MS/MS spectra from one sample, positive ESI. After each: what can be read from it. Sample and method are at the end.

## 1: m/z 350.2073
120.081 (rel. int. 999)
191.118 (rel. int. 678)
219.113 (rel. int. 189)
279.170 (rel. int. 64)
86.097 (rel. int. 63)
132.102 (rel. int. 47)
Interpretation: Tentatively Ala-Phe-Ile, CCC(C)C(NC(=O)C(Cc1ccccc1)NC(=O)C(C)N)C(=O)O or a related isomer (C18H27N3O4, [M+H]+). RT = 4.8 min.
Peak assignments: 86.097 C5H12N+ | 120.081 C8H10N+ | 132.102 C6H14NO2+ | 191.118 C11H15N2O+ (C7H13NO3 lost) | 219.113 C12H15N2O2+ (C6H13NO2 lost) | 279.170 C15H23N2O3+ (C3H5NO lost)
Candidates for C18H27N3O4 [M+H]+, with the chance of each: Ala-Phe-Leu, CC(C)CC(NC(=O)C(Cc1ccccc1)NC(=O)C(C)N)C(=O)O, p=0.16 | Ala-Phe-Ile, CCC(C)C(NC(=O)C(Cc1ccccc1)NC(=O)C(C)N)C(=O)O, p=0.12 | something else, p=0.72

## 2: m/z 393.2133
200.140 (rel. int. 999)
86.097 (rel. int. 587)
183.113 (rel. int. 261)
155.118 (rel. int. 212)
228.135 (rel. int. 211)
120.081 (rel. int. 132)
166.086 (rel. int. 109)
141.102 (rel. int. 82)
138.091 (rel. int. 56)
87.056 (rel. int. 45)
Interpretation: Tentatively Asn-Ile-Phe, CCC(C)C(NC(=O)C(N)CC(N)=O)C(=O)NC(Cc1ccccc1)C(=O)O or a related isomer (C19H28N4O5, [M+H]+). Class: Polypeptides. RT = 4.8 min.
Peak assignments: 86.097 C5H12N+ | 87.056 C3H7N2O+ | 120.081 C8H10N+ | 138.091 C8H12NO+ | 141.102 C7H13N2O+ | 155.118 C8H15N2O+ | 166.086 C9H12NO2+ | 183.113 C9H15N2O2+ | 200.140 C9H18N3O2+ (C10H11NO3 lost) | 228.135 C10H18N3O3+ (C9H11NO2 lost)
Candidates for C19H28N4O5 [M+H]+, with the chance of each: Asn-Ile-Phe, CCC(C)C(NC(=O)C(N)CC(N)=O)C(=O)NC(Cc1ccccc1)C(=O)O, p=0.10 | Asn-Leu-Phe, CC(C)CC(NC(=O)C(N)CC(N)=O)C(=O)NC(Cc1ccccc1)C(=O)O, p=0.08 | something else, p=0.82

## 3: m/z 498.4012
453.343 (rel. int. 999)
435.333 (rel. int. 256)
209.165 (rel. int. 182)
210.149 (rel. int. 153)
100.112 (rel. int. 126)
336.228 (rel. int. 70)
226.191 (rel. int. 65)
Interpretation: Tentative composition C25H56NO8+. This spectrum alone may not be enough to confirm it. RT = 4.7 min.
Peak assignments: 210.149 C12H20NO2+ | 435.333 C23H47O7+ (C2H9NO lost) | 453.343 C23H49O8+ (C2H7N lost)
Candidates for C25H52O8 [M+NH4]+, with the chance of each: CCCCCCCCCCCOCCOCCOCCOCCOCCOCCOCCO, p=0.29 | something else, p=0.71

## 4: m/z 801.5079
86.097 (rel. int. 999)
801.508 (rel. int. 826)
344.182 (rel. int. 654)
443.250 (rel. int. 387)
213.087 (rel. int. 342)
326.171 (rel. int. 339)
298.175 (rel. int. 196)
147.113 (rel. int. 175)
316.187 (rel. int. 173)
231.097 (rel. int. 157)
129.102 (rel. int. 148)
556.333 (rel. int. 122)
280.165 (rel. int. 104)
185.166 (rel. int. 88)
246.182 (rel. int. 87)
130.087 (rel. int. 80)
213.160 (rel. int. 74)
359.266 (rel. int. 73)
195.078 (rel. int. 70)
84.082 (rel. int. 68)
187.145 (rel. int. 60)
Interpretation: Small ions: 147.113 C6H15N2O2+, 130.087 C6H12NO2+, 129.102 C6H13N2O+, 86.097 C5H12N+. Often a marker: 86.097 (leucine or isoleucine immonium); isomers are possible. No confident formula. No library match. RT = 4.7 min

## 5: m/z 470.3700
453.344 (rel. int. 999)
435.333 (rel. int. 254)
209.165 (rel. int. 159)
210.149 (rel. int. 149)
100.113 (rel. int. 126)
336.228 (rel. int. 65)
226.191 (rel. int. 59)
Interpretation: Tentatively O=C1CCCCC(=O)NCCCCCCNC(=O)CCCCC(=O)NCCCCCCN1 (C24H44N4O4, [M+NH4]+). Class: Lactams. RT = 4.7 min.
Peak assignments: 100.113 C6H14N+ | 209.165 C12H21N2O+ | 210.149 C12H20NO2+ | 226.191 C12H24N3O+ | 435.333 C24H43N4O3+ (H2O + NH3 lost) | 453.344 C24H45N4O4+ (NH3 lost)
Candidates for C24H44N4O4 [M+NH4]+, with the chance of each: O=C1CCCCC(=O)NCCCCCCNC(=O)CCCCC(=O)NCCCCCCN1, p=0.68 | something else, p=0.32

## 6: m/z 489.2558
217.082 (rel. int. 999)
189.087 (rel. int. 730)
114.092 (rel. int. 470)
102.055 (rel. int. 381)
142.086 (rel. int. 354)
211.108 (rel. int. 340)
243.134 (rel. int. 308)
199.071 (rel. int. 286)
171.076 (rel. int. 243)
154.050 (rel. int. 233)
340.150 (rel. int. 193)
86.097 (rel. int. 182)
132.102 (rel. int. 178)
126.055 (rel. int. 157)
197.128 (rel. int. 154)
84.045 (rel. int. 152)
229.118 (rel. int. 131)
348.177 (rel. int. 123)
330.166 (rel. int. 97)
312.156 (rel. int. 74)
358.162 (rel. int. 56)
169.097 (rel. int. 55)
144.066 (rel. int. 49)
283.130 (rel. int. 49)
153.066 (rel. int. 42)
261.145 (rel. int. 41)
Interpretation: Tentative composition C21H37N4O9+. RT = 4.8 min.
Peak assignments: 84.045 C4H6NO+ | 86.097 C5H12N+ | 102.055 C4H8NO2+ | 114.092 C6H12NO+ | 126.055 C6H8NO2+ | 132.102 C6H14NO2+ | 142.086 C7H12NO2+ | 144.066 C6H10NO3+ | 153.066 C7H9N2O2+ | 154.050 C7H8NO3+ | 169.097 C8H13N2O2+ | 171.076 C7H11N2O3+ | 189.087 C7H13N2O4+ | 197.128 C10H17N2O2+ | 199.071 C8H11N2O4+ | 211.108 C10H15N2O3+ | 217.082 C8H13N2O5+ | 229.118 C10H17N2O4+ | 243.134 C11H19N2O4+ | 261.145 C11H21N2O5+ | 283.130 C13H19N2O5+ | 312.156 C14H22N3O5+ (C7H15NO4 lost) | 330.166 C14H24N3O6+ (C7H13NO3 lost) | 340.150 C15H22N3O6+ (C6H15NO3 lost) | 348.177 C14H26N3O7+ (C7H11NO2 lost) | 358.162 C15H24N3O7+ (C6H13NO2 lost)

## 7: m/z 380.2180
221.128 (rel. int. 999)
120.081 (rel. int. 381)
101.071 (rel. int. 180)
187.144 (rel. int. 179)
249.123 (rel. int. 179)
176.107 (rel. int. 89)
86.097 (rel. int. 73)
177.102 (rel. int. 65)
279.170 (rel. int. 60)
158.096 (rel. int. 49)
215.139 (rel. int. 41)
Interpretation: Likely formula C19H29N3O5 ([M+H]+, ion C19H30N3O5+). Class: Polypeptides. RT = 4.7 min.
Peak assignments: 86.097 C5H12N+ | 101.071 C4H9N2O+ | 120.081 C8H10N+ | 158.096 C11H12N+ | 176.107 C11H14NO+ | 177.102 C10H13N2O+ | 187.144 C9H19N2O2+ (C10H11NO3 lost) | 215.139 C10H19N2O3+ (C9H11NO2 lost) | 221.128 C12H17N2O2+ (C7H13NO3 lost) | 249.123 C13H17N2O3+ (C6H13NO2 lost) | 279.170 C15H23N2O3+ (C4H7NO2 lost)
Candidates for C19H29N3O5 [M+H]+, with the chance of each: Thr-Phe-Ile, CCC(C)C(NC(=O)C(Cc1ccccc1)NC(=O)C(N)C(C)O)C(=O)O, p=0.16 | Thr-Phe-Leu, CC(C)CC(NC(=O)C(Cc1ccccc1)NC(=O)C(N)C(C)O)C(=O)O, p=0.05 | something else, p=0.79

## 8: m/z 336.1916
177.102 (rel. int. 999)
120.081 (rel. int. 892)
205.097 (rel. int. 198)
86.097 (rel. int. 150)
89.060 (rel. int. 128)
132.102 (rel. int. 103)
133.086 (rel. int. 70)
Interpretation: Likely formula C17H25N3O4 ([M+H]+, ion C17H26N3O4+). RT = 4.8 min.
Peak assignments: 86.097 C5H12N+ | 120.081 C8H10N+ | 132.102 C6H14NO2+ | 177.102 C10H13N2O+ (C7H13NO3 lost) | 205.097 C11H13N2O2+ (C6H13NO2 lost)
Candidates for C17H25N3O4 [M+H]+, with the chance of each: Gly-Phe-Leu, CC(C)CC(NC(=O)C(Cc1ccccc1)NC(=O)CN)C(=O)O, p=0.20 | Gly-Phe-Ile, CCC(C)C(NC(=O)C(Cc1ccccc1)NC(=O)CN)C(=O)O, p=0.06 | Phe-Gly-Leu, CC(C)CC(NC(=O)CNC(=O)C(N)Cc1ccccc1)C(=O)O, p=0.03 | something else, p=0.71

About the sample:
Species: Pseudo-nitzschia australis
MS platform: Q Exactive
Extract: 20% methanol
Material: cell extract
Method: Q Exactive, positive mode, top5 DDA
Dataset: Pseudonitzschia Cell Extracts 191228
Tags: Pseudo-Nitzschia, Metabolomics, GNPS
Repository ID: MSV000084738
